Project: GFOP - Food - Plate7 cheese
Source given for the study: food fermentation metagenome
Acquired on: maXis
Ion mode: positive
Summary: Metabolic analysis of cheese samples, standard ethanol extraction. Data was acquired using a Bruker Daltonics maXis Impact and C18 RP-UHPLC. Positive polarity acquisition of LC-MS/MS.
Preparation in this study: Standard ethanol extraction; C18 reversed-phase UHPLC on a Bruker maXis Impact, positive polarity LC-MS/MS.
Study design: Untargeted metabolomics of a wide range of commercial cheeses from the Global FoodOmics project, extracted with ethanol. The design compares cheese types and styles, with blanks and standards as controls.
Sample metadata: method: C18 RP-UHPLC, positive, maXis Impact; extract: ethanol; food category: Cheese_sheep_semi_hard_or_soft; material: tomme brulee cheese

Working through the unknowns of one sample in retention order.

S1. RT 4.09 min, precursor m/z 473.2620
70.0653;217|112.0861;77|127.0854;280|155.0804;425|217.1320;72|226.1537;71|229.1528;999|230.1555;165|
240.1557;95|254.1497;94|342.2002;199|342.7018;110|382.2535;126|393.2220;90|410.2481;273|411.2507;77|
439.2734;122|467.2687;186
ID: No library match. Formula: undetermined. Precursor loses H2S to 439.2734. Low-mass fragments fit 112.0861 C5H10N3+, 70.0653 C4H8N+.

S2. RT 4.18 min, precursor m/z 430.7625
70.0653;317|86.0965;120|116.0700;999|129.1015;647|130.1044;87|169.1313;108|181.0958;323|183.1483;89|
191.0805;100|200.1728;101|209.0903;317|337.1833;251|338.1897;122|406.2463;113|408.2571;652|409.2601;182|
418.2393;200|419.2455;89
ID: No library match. Formula: undetermined. Low-mass fragments fit 116.0700 C5H10NO2+, 86.0965 C5H12N+, 70.0653 C4H8N+.

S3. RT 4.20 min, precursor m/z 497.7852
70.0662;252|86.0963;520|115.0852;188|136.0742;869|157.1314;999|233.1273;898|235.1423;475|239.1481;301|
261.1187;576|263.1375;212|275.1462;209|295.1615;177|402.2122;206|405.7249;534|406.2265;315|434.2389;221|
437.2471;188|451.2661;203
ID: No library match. Formula: undetermined. Low-mass fragments fit 86.0963 C5H12N+.

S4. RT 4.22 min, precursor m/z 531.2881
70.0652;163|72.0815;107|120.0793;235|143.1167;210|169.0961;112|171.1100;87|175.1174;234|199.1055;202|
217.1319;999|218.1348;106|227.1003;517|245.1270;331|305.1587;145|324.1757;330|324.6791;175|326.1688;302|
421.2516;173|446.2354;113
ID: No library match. Formula: undetermined. Low-mass fragments fit 72.0815 C4H10N+, 70.0652 C4H8N+.

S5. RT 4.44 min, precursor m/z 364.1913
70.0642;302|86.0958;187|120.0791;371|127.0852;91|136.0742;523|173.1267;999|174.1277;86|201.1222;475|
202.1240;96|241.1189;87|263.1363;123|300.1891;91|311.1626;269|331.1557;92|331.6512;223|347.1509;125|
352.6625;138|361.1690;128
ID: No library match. Formula: undetermined. Low-mass fragments fit 86.0958 C5H12N+.

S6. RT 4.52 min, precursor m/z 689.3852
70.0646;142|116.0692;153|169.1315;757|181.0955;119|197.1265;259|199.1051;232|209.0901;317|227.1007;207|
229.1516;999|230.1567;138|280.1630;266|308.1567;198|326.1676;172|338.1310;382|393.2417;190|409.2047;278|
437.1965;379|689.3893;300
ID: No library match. Formula: undetermined. Low-mass fragments fit 70.0646 C4H8N+.

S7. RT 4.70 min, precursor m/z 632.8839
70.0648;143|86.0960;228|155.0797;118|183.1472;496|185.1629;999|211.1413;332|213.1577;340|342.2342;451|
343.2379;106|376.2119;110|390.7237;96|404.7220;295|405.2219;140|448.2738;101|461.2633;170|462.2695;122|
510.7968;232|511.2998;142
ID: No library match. Formula: undetermined. Low-mass fragments fit 86.0960 C5H12N+, 70.0648 C4H8N+.

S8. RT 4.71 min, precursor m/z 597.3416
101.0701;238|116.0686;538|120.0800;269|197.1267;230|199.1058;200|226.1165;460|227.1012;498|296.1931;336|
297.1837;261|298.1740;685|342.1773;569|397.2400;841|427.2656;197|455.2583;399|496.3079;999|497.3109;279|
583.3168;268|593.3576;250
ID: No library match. Formula: undetermined. Low-mass fragments fit 120.0800 C8H10N+, 101.0701 C4H9N2O+.
